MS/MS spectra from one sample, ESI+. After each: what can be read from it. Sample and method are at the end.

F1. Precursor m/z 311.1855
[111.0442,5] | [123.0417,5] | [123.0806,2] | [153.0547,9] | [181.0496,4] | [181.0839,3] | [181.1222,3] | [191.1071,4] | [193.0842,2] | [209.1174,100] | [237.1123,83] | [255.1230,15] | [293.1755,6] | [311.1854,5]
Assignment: C17H27O5+; most likely C17H26O5 as [M+H]+. No structure assigned. Retention time: 9.2 min.
Fragment ions: 111.0442 C6H7O2+; 153.0547 C8H9O3+; 181.0496 C9H9O4+; 191.1071 C12H15O2+; 209.1174 C12H17O3+; 237.1123 C13H17O4+ (loss of C4H10O); 255.1230 C13H19O5+ (loss of C4H8); 293.1755 C17H25O4+ (loss of H2O); 311.1854 C17H27O5+ (precursor)

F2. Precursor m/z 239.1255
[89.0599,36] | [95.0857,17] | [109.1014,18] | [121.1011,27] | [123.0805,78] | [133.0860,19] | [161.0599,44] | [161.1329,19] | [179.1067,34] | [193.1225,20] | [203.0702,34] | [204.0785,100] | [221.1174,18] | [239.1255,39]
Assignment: C11H20NaO4+; most likely C11H20O4 as [M+Na]+. No structure assigned. This scan alone may not settle the call. Retention time: 9.3 min.
Fragment ions: 89.0599 C4H9O2+; 95.0857 C7H11+; 109.1014 C8H13+; 121.1011 C9H13+; 133.0860 C6H13O3+; 179.1067 C11H15O2+ (loss of H5NaO2); 239.1255 C11H20NaO4+ (precursor)

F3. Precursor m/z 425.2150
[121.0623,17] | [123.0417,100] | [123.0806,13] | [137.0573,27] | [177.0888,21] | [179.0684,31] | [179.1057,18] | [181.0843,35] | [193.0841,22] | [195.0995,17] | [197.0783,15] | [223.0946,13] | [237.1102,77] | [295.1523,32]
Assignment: Candidate ion formulas, none certain: C20H34NaO8+ (score 0.27, explains 96%). Retention time: 9.3 min.

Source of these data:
Source given for the study: environmental samples
Instrument: Q Exactive
Study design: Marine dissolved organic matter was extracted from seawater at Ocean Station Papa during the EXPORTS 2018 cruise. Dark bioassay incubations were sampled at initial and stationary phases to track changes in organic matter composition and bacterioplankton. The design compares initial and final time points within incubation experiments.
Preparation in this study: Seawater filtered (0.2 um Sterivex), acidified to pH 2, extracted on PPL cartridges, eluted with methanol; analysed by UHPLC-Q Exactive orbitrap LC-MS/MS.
Sample: setting: dark incubation experiment; material: seawater dissolved organic matter extract; time: initial; extract: PPL solid-phase extraction, methanol eluate
Title: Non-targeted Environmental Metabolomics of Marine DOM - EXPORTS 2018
